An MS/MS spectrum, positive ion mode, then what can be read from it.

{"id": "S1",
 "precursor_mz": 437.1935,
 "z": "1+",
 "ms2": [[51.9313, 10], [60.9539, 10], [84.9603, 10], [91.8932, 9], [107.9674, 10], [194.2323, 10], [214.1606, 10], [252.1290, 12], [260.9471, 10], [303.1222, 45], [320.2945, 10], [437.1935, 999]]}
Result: Likely formula C24H30O6 ([M+Na]+, ion C24H30NaO6+). It comes off at 11.8 min.

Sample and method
Instrument: Thermo Fusion
Material: metabolite standards
Run type: standard
Data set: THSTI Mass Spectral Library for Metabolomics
